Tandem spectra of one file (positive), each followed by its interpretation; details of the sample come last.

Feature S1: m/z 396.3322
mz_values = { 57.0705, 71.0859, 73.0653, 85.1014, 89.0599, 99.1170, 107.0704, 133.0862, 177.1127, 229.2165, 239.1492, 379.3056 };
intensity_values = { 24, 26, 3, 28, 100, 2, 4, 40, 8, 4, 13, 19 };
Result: Tentatively 2-[2-[2-[2-(2-decoxyethoxy)ethoxy]ethoxy]ethoxy]ethanol, CCCCCCCCCCOCCOCCOCCOCCOCCO or a related isomer (C20H42O6, [M+NH4]+). Likely class: Organooxygen compounds. Elutes at 6.3 min.
Annotated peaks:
  57.0705: C4H9+
  71.0859: C5H11+
  85.1014: C6H13+
  89.0599: C4H9O2+
  133.0862: C6H13O3+
  177.1127: C8H17O4+
  239.1492: C10H23O6+ (loss of C10H23N)
  379.3056: C20H43O6+ (loss of NH3)
Structure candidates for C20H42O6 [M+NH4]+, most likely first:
  2-[2-[2-[2-(2-decoxyethoxy)ethoxy]ethoxy]ethoxy]ethanol, CCCCCCCCCCOCCOCCOCCOCCOCCO 53%
  CCCCC(C)CCCCOCCOCCOCCOCCOCCO 6%
  CCCCCCC(C)CCOCCOCCOCCOCCOCCO 5%
  CC(C)CCCCCCCOCCOCCOCCOCCOCCO 4%
  CCCCCC(C)CCCOCCOCCOCCOCCOCCO 4%
  other 28%

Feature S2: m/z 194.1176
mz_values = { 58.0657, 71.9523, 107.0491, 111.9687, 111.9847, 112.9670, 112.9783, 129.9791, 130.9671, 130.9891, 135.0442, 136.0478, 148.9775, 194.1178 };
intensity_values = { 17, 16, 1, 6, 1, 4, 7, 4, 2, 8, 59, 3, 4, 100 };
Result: C11H16NO2+; most likely C11H16NO2 as [M]+. No structure assigned. Elutes at 6.3 min.
Annotated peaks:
  58.0657: C3H8N+ (loss of C8H8O2)
  135.0442: C8H7O2+ (loss of C3H9N)
  194.1178: C11H16NO2+ (precursor)
Structure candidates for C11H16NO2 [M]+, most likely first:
  (4-carboxyphenyl)methyl-trimethylazanium, C[N+](C)(C)Cc1ccc(C(=O)O)cc1 48%
  (3-carboxyphenyl)methyl-trimethylazanium, C[N+](C)(C)Cc1cccc(C(=O)O)c1 3%
  other 49%

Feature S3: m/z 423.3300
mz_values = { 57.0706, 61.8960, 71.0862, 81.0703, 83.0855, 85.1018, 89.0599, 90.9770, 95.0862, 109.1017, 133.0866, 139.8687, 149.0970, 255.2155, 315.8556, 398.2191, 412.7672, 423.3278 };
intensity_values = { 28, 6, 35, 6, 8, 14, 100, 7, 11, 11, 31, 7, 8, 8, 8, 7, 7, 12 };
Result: Tentatively CCCCCCCCCCOCCOCCOCCOCCOCCOCCO or a related isomer (C22H46O7, [M+H]+). Likely class: Organooxygen compounds. Elutes at 6.3 min.
Annotated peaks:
  57.0706: C4H9+
  71.0862: C5H11+
  81.0703: C6H9+
  83.0855: C6H11+
  85.1018: C6H13+
  89.0599: C4H9O2+
  95.0862: C7H11+
  109.1017: C8H13+
  133.0866: C6H13O3+
  149.0970: C10H13O+
  423.3278: C22H47O7+ (precursor)
Structure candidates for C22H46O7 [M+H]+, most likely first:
  CCCCCCCCCCOCCOCCOCCOCCOCCOCCO 56%
  other 44%

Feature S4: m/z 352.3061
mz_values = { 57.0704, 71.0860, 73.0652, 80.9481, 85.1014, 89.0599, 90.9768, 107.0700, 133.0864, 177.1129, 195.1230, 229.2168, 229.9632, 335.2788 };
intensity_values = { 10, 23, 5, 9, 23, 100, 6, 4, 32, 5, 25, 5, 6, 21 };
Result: Tentatively 2-[2-[2-(2-decoxyethoxy)ethoxy]ethoxy]ethanol, CCCCCCCCCCOCCOCCOCCOCCO or a related isomer (C18H38O5, [M+NH4]+). Likely class: Organooxygen compounds. Elutes at 6.3 min.
Annotated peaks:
  57.0704: C4H9+
  71.0860: C5H11+
  73.0652: C4H9O+
  85.1014: C6H13+
  107.0700: C4H11O3+
  195.1230: C8H19O5+ (loss of C10H23N)
  335.2788: C18H39O5+ (loss of NH3)
Structure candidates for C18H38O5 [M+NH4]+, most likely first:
  2-[2-[2-(2-decoxyethoxy)ethoxy]ethoxy]ethanol, CCCCCCCCCCOCCOCCOCCOCCO 62%
  2-[2-[2-[2-(8-methylnonoxy)ethoxy]ethoxy]ethoxy]ethanol, CC(C)CCCCCCCOCCOCCOCCOCCO 7%
  other 31%

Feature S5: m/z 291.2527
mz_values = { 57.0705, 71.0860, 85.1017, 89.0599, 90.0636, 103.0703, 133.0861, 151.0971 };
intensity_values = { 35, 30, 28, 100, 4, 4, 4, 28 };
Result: [M+H]+ of C16H34O4; probably 2-[2-(2-decoxyethoxy)ethoxy]ethanol, CCCCCCCCCCOCCOCCOCCO or a near isomer. Likely class: Organooxygen compounds. Elutes at 6.3 min.
Annotated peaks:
  57.0705: C4H9+
  71.0860: C5H11+
  85.1017: C6H13+
  151.0971: C6H15O4+ (loss of C10H20)
Structure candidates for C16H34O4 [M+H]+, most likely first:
  2-[2-(2-decoxyethoxy)ethoxy]ethanol, CCCCCCCCCCOCCOCCOCCO 73%
  other 27%

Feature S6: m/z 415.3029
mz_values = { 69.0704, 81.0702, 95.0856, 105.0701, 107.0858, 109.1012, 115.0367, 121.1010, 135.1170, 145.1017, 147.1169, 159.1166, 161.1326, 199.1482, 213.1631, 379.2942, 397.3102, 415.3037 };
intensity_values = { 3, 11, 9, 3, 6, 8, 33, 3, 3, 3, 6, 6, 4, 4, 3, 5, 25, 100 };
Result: Tentative composition C21H44NaO6+. This spectrum alone may not be enough to confirm it. Elutes at 6.4 min.
Annotated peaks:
  69.0704: C5H9+
  81.0702: C6H9+
  95.0856: C7H11+
  105.0701: C8H9+
  107.0858: C8H11+
  109.1012: C8H13+
  115.0367: C3H8NaO3+
  121.1010: C9H13+
  135.1170: C10H15+
  145.1017: C11H13+
  147.1169: C11H15+
  159.1166: C12H15+
  161.1326: C12H17+
  199.1482: C15H19+
  415.3037: C21H44NaO6+ (precursor)

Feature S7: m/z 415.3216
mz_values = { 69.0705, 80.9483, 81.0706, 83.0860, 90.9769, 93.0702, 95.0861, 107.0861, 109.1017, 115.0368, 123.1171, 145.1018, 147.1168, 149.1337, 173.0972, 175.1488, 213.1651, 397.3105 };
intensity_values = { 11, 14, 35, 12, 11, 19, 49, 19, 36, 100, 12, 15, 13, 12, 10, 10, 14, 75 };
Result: The ion is C27H43O3+. Likely class: Steroids and steroid derivatives. Elutes at 6.4 min.
Annotated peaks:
  69.0705: C5H9+
  81.0706: C6H9+
  83.0860: C6H11+
  93.0702: C7H9+
  95.0861: C7H11+
  107.0861: C8H11+
  109.1017: C8H13+
  123.1171: C9H15+
  145.1018: C11H13+
  147.1168: C11H15+
  149.1337: C11H17+
  173.0972: C12H13O+
  175.1488: C13H19+
  213.1651: C16H21+
  397.3105: C27H41O2+ (loss of H2O)

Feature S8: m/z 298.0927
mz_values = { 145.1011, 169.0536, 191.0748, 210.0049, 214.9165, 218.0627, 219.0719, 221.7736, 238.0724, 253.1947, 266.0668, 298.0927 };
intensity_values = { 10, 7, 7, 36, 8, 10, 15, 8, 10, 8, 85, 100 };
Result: C14H20NO2S2+; most likely C14H19NO2S2 as [M+H]+. No structure assigned. Elutes at 6.4 min.
Annotated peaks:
  145.1011: C11H13+ (loss of C3H7NO2S2)
  210.0049: C9H8NOS2+ (loss of C5H12O)
  219.0719: C12H13NOS+•
  238.0724: C12H16NS2+ (loss of C2H4O2)
  266.0668: C13H16NOS2+ (loss of CH4O)
  298.0927: C14H20NO2S2+ (precursor)

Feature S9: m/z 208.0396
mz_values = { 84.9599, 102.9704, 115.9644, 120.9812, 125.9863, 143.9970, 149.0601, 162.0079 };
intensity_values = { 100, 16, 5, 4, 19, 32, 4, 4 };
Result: Likely calcium adduct ion: CaC7H10N3O2+. Elutes at 6.4 min.

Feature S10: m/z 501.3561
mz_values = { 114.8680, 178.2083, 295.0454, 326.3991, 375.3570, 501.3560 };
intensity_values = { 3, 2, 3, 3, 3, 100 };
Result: The ion is C29H50NaO5+. This ion alone may not settle the call. Elutes at 6.5 min.

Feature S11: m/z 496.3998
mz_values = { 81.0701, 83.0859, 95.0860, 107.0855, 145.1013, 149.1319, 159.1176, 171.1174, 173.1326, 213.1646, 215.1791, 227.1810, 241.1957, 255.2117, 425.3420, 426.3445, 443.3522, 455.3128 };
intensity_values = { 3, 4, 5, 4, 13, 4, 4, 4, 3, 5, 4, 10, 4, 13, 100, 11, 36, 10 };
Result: Tentatively CCC(CCC(C)C1CCC2C3C(O)CC4CC(O)CCC4(C)C3CC(O)C12C)C(C)C(=O)O or a related isomer (C29H50O5, [M+NH4]+). Likely class: Steroids and steroid derivatives. Elutes at 6.5 min.
Annotated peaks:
  95.0860: C7H11+
  107.0855: C8H11+
  145.1013: C11H13+
  159.1176: C12H15+
  213.1646: C16H21+
  215.1791: C16H23+
  255.2117: C19H27+
  425.3420: C29H45O2+ (loss of H9NO3)
  443.3522: C29H47O3+ (loss of 2 H2O + NH3)

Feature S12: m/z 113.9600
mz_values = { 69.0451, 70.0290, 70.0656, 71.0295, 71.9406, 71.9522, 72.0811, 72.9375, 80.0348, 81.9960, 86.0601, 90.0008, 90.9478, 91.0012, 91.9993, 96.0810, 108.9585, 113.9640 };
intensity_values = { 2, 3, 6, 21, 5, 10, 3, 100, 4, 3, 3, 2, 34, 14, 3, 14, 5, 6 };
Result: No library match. Formula: undetermined. Elutes at 6.5 min.

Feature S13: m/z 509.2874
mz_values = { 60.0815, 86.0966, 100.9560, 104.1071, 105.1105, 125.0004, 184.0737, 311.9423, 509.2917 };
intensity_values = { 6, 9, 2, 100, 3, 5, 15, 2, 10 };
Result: Tentative composition C29H42NaO6+. This ion alone may not settle the call. Much of the strong signal is not assigned to this ion. Elutes at 6.5 min.

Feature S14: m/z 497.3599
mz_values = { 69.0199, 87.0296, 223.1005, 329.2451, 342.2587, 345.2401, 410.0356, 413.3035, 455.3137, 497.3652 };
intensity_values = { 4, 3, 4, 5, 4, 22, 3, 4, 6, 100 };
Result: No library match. Formula: undetermined. Losses from the precursor: C3H6 to 455.3137. Elutes at 6.5 min.

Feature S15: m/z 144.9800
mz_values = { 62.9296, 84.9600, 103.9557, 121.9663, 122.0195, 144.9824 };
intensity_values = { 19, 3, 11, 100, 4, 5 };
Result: Reads as inorganic or metal-containing ion. Elutes at 6.5 min.

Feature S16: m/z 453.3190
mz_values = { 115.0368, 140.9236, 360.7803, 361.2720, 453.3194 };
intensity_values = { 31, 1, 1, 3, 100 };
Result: C24H46NaO6+; most likely C24H46O6 as [M+Na]+. No structure assigned. Elutes at 6.5 min.
Annotated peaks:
  115.0368: C3H8NaO3+
  361.2720: C21H38NaO3+ (loss of C3H8O3)
  453.3194: C24H46NaO6+ (precursor)

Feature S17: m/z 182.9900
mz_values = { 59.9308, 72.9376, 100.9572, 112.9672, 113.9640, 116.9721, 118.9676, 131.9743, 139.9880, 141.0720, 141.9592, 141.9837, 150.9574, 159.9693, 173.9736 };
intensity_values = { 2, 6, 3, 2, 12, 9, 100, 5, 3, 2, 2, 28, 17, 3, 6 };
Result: Reads as inorganic or metal-containing ion. Elutes at 6.6 min.

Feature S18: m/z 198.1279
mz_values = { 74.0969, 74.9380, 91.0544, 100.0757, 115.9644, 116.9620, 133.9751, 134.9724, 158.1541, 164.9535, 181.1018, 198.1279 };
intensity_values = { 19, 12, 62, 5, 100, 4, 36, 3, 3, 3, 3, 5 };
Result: The ion is C14H16N+. Much of the strong signal is not assigned to this ion. Elutes at 6.6 min.

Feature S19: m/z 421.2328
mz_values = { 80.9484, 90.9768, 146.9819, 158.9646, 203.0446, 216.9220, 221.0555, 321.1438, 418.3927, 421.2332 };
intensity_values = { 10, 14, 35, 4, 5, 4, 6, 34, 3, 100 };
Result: Likely Tri(butoxyethyl)phosphate, CCCCOCCOP(=O)(OCCOCCCC)OCCOCCCC (C18H39O7P, [M+Na]+). Likely class: Organic phosphoric acids and derivatives. Elutes at 6.6 min.
Annotated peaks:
  146.9819: C2H5NaO4P+
  203.0446: C6H13NaO4P+
  221.0555: C6H15NaO5P+
  321.1438: C12H27NaO6P+ (loss of C6H12O)
  421.2332: C18H39NaO7P+ (precursor)
Structure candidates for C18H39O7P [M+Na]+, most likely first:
  Tri(butoxyethyl)phosphate, CCCCOCCOP(=O)(OCCOCCCC)OCCOCCCC 87%
  other 13%

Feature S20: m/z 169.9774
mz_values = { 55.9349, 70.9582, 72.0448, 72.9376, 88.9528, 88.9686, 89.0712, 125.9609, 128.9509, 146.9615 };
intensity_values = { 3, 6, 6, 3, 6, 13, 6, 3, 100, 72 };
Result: Reads as inorganic or metal-containing ion. Elutes at 6.6 min.

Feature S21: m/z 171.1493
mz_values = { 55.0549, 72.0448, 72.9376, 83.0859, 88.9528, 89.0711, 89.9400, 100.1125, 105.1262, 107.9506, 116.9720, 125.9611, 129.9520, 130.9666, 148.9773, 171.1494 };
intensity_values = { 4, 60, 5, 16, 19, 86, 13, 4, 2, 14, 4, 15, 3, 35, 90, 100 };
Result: Tentative composition C9H19N2O+. Elutes at 6.6 min.

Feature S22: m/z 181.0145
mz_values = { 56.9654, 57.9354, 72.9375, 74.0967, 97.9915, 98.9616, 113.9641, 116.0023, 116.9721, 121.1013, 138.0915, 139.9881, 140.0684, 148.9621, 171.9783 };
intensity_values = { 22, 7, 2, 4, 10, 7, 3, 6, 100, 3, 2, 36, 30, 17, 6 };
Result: Reads as inorganic or metal-containing ion. Elutes at 6.6 min.

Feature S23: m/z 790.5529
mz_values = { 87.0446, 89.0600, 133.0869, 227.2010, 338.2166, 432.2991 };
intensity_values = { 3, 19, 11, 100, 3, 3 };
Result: [M+NH4]+ of C38H76O15; probably CCCCCCCCCCCC(=O)OCCOCCOCCOCCOCCOCCOCCOCCOCCOCCOCCOCCOCCO or a near isomer. Likely class: Fatty Acyls. Elutes at 6.6 min.
Annotated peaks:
  89.0600: C4H9O2+
  133.0869: C6H13O3+
  227.2010: C14H27O2+
Structure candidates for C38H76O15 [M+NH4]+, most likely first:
  CCCCCCCCCCCC(=O)OCCOCCOCCOCCOCCOCCOCCOCCOCCOCCOCCOCCOCCO 72%
  other 28%

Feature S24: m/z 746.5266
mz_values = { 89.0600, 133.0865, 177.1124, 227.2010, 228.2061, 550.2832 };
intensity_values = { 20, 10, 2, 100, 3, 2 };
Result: [M+NH4]+ of C36H72O14; probably CCCCCCCCCCCC(=O)OCCOCCOCCOCCOCCOCCOCCOCCOCCOCCOCCOCCO or a near isomer. Likely class: Fatty Acyls. Elutes at 6.7 min.
Annotated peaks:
  89.0600: C4H9O2+
  133.0865: C6H13O3+
  227.2010: C14H27O2+
Structure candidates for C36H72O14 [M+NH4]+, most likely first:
  CCCCCCCCCCCC(=O)OCCOCCOCCOCCOCCOCCOCCOCCOCCOCCOCCOCCO 70%
  other 30%

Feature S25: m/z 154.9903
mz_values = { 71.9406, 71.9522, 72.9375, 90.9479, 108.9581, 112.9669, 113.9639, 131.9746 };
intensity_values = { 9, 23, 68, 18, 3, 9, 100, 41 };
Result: Reads as inorganic or metal-containing ion. Elutes at 6.7 min.

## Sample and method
Sample origin: Rattus norvegicus
Instrument: Q Exactive
Preparation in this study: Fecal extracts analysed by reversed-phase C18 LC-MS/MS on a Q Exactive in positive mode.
Sample metadata: treatment: control diet; material: feces; setting: normal light-dark cycle
Data set: ONR Primary - Rat - fecal
